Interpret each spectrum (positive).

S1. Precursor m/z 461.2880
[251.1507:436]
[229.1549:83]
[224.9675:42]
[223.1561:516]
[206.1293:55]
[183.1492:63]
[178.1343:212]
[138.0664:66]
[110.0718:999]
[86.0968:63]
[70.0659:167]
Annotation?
By mass alone: 138.0664 C6H8N3O+, 110.0718 C5H8N3+, 86.0968 C5H12N+. Possible markers: 110.0718 (histidine immonium). Candidate ion formulas, none certain: C23H37N6O4+ (73% of fragment height). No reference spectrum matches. RT 253 s.

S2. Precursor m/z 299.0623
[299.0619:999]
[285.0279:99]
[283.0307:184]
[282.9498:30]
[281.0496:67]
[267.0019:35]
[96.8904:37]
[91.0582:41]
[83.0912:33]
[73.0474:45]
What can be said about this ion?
Reads as metal adduct ion. RT 258 s.

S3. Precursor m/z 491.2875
[263.1359:43] C9H19N4O5+
[235.1440:75] C13H19N2O2+
[229.1550:473] C11H21N2O3+
[136.0758:200] C8H10NO+
[72.0814:59] C4H10N+
[70.0659:999] C4H8N+
Identity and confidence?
Tentative composition C25H39N4O6+. RT 269 s.

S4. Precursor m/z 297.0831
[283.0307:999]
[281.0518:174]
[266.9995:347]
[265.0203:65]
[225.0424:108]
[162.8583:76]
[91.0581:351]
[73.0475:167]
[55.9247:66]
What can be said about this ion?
Likely iron adduct ion: FeC10H25O4S+. RT 274 s.

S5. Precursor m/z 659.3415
[245.1127:735] C8H15N5O4+•
[217.1342:241] C13H17N2O+
[171.1133:41] C8H15N2O2+
[72.0816:45] C4H10N+
[70.0659:999] C4H8N+
Best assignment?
[M+H]+ of C32H46N6O9; probably CC(NC(=O)C(N)C(C)C)C(=O)N1CCCC1C(=O)NC(Cc1ccccc1)C(=O)N1CCCC1C(=O)NC(CCC(=O)O)C(=O)O or a near isomer. Class: Carboxylic acids and derivatives. RT 280 s.
Structure candidates for C32H46N6O9 [M+H]+, most likely first: CC(NC(=O)C(N)C(C)C)C(=O)N1CCCC1C(=O)NC(Cc1ccccc1)C(=O)N1CCCC1C(=O)NC(CCC(=O)O)C(=O)O (73%) | not listed (27%)

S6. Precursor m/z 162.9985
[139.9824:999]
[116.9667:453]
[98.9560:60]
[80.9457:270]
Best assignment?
Reads as inorganic or metal-containing ion. RT 281 s.

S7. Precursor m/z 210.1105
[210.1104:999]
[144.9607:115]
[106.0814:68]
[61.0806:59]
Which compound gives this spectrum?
Composition C9H17NNaO3+; not identified further. This ion alone may not settle the call. RT 283 s.

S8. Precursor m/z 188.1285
[170.1179:459] C9H16NO2+ loss of H2O
[167.0558:999]
[164.9849:109]
[153.0913:99] C9H13O2+ loss of H2O + NH3
[149.0451:205]
[142.1233:150] C8H16NO+ loss of CH2O2
[135.0808:116] C9H11O+ loss of 2 H2O + NH3
[125.0965:282] C8H13O+ loss of CH5NO2
[124.1123:71] C8H14N+ loss of CH2O2 + H2O
[107.0861:213] C8H11+ loss of CH7NO3
[97.1018:242] C7H13+ loss of C2H5NO3
[83.0863:129] C6H11+ loss of C3H7NO3
[79.0548:54] C6H7+ loss of C3H11NO3
[55.0549:83] C4H7+ loss of C5H11NO3
Identity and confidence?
Composition C9H18NO3+; not identified further. RT 284 s.
Structure candidates for C9H17NO3 [M+H]+, most likely first: 9-amino-9-oxononanoic acid, NC(=O)CCCCCCCC(=O)O (16%) | not listed (84%)

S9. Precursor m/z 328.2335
[311.2060:68]
[303.3207:57]
[220.0408:89]
[220.0155:88]
[177.1124:80] C8H17O4+ loss of C6H17NO3
[161.1176:85] C8H17O3+ loss of C6H17NO4
[160.9954:44]
[133.0863:333] C6H13O3+ loss of C8H21NO4
[117.0915:679] C6H13O2+
[89.0603:999] C4H9O2+
[73.0655:704] C4H9O+
Best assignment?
Tentatively CCOCCOCCOCCOCCOCCOCCO (C14H30O7, [M+NH4]+). RT 287 s.
Structure candidates for C14H30O7 [M+NH4]+, most likely first: CCOCCOCCOCCOCCOCCOCCO (70%) | not listed (30%)

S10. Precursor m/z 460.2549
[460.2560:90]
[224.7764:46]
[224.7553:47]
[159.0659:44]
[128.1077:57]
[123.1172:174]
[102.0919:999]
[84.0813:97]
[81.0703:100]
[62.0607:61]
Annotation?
Candidate ion formulas, none certain: C22H38NO9+ (86% of fragment height). If C22H38NO9+: peaks explained: 159.0659 C7H11O4+, 123.1172 C9H15+, 81.0703 C6H9+. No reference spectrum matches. RT 290 s.

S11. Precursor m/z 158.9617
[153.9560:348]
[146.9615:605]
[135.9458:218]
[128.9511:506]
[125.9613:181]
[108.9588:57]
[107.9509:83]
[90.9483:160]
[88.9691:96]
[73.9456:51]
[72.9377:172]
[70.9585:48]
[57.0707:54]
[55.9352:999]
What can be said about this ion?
Reads as inorganic or metal-containing ion. RT 297 s.

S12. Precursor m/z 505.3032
[303.3407:86]
[288.9288:55]
[249.1621:77]
[229.1550:734] C11H21N2O3+
[217.9712:87]
[217.9459:332]
[194.9752:48]
[136.0759:260] C8H10NO+
[120.9000:59]
[108.0686:47]
[86.0968:139] C5H12N+
[70.0659:999] C4H8N+
What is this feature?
Tentatively CCC(C)C(NC(=O)C1CCCN1C(=O)C(NC(=O)C(N)Cc1ccc(O)cc1)C(C)CC)C(=O)O or a related isomer (C26H40N4O6, [M+H]+). RT 300 s.

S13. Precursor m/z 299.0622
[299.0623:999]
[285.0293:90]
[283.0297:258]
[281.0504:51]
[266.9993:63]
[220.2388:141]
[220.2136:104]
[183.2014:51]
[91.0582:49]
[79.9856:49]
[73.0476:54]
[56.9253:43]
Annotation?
Reads as metal adduct ion. RT 301 s.

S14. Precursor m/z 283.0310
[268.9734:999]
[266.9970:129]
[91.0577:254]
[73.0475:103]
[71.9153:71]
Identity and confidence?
Reads as inorganic or metal-containing ion. RT 302 s.

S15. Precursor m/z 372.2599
[303.3491:69]
[286.0114:71]
[224.7566:124]
[177.1124:100] C8H17O4+ loss of C8H21NO4
[161.1172:71] C8H17O3+ from *CCOCCOCCOCC
[160.0644:61]
[133.0861:423] C6H13O3+
[117.0914:684] C6H13O2+ from *CCOCCOCC
[95.0274:57]
[91.0577:147]
[89.0604:999] C4H9O2+
[84.8699:48]
[73.0655:866] C4H9O+ from *CCOCC
[53.9622:50]
What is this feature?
Likely CCOCCOCCOCCOCCOCCOCCOCCO (C16H34O8, [M+NH4]+). Class: Organooxygen compounds. RT 307 s.
Structure candidates for C16H34O8 [M+NH4]+, most likely first: CCOCCOCCOCCOCCOCCOCCOCCO (71%) | not listed (29%)

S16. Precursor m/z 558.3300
[360.1919:567]
[335.1834:56]
[327.0721:64]
[303.3213:120]
[283.7166:56]
[281.8537:58]
[263.1390:714]
[126.0561:68] C6H8NO2+
[72.0815:89] C4H10N+
[70.0658:999] C4H8N+
Best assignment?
[M+H]+ of C29H43N5O6; probably CC(C)C(N)C(=O)NC(C(=O)N1CCCC1C(=O)N1CCCC1C(=O)NC(Cc1ccccc1)C(=O)O)C(C)C or a near isomer. Class: Polypeptides. RT 314 s.
Structure candidates for C29H43N5O6 [M+H]+, most likely first: CC(C)C(N)C(=O)NC(C(=O)N1CCCC1C(=O)N1CCCC1C(=O)NC(Cc1ccccc1)C(=O)O)C(C)C (77%) | not listed (23%)

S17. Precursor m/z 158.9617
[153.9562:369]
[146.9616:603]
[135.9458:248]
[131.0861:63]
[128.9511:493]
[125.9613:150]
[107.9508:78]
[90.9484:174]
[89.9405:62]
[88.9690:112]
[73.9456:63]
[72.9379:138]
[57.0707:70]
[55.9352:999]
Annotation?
Reads as inorganic or metal-containing ion. RT 317 s.

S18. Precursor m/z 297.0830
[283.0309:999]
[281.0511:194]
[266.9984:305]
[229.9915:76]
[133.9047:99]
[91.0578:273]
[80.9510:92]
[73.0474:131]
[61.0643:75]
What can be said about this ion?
Likely iron adduct ion: FeC10H25O4S+. RT 326 s.

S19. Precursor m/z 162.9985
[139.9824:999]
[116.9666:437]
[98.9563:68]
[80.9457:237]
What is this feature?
Reads as inorganic or metal-containing ion. RT 351 s.

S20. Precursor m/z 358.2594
[358.2576:160] precursor
[303.3406:41]
[128.1071:41] C7H14NO+
[123.1171:170] C9H15+
[102.0918:999] C5H12NO+
[101.0240:48] C4H5O3+
[81.0704:74] C6H9+
[62.0606:61] C2H8NO+
Annotation?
Tentative composition C19H36NO5+. RT 354 s.
Structure candidates for C19H35NO5 [M+H]+, most likely first: CCCCOC(=O)CCC(=O)OC1CC(C)(C)N(CCO)C(C)(C)C1 (in silico) (12%) | not listed (88%)

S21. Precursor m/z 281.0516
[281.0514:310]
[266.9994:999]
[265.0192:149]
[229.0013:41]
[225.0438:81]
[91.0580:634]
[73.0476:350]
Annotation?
Reads as siloxane background ion. RT 366 s.

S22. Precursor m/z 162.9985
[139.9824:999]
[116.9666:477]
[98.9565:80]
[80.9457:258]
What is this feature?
Reads as inorganic or metal-containing ion. RT 372 s.

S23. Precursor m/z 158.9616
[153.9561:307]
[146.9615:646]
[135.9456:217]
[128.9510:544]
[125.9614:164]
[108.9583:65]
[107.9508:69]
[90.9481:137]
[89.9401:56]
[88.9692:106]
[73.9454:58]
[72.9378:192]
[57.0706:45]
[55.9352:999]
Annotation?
Reads as inorganic or metal-containing ion. RT 378 s.

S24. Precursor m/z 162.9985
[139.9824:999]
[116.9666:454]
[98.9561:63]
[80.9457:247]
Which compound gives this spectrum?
Reads as inorganic or metal-containing ion. RT 405 s.

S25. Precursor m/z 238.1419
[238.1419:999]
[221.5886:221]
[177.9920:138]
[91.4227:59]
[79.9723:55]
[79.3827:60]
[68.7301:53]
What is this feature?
Composition C11H21NNaO3+; not identified further. This ion alone may not settle the call. RT 410 s.

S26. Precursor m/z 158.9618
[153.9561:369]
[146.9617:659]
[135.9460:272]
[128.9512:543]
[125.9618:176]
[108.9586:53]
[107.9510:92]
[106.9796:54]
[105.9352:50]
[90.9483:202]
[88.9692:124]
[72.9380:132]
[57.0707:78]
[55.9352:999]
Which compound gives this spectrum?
Reads as inorganic or metal-containing ion. RT 415 s.

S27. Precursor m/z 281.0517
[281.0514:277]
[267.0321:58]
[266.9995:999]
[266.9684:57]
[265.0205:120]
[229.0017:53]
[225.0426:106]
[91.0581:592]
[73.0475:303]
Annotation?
Reads as siloxane background ion. RT 419 s.

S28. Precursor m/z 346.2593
[346.2594:999] precursor
[290.1962:140]
[272.1859:87] C14H26NO4+ loss of C4H10O
[224.7483:80]
[174.1859:77] C10H24NO+ loss of C8H12O4
[156.1750:869] C10H22N+ loss of C8H14O5
[114.1279:199] C7H16N+
[100.1128:230] C6H14N+
[72.0815:134] C4H10N+
[64.9464:43]
[58.0660:46] C3H8N+
[57.0706:66] C4H9+
What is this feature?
C18H36NO5+; most likely C18H35NO5 as [M+H]+. No structure assigned. Class: Carboxylic acids and derivatives. RT 446 s.

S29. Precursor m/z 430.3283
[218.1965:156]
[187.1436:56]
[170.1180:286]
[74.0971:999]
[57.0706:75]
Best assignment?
Candidate ion formulas, none certain: C22H44N3O5+ (64% of fragment height). The first would be C22H43N3O5 as [M+H]+. If C22H44N3O5+: main product ions: 170.1180 C9H16NO2+, 74.0971 C4H12N+, 57.0706 C4H9+. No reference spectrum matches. RT 452 s.

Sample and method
Acquired on: Q Exactive HF
Preparation in this study: Cell pellets from exponentially growing cultures extracted with 20% or 80% MeOH; CutA protein flow-injected with extract; Q Exactive HF.
Sample metadata: run type: medium control; extract: 80% methanol; treatment: CutA protein flow injection; medium: BG11
Dataset: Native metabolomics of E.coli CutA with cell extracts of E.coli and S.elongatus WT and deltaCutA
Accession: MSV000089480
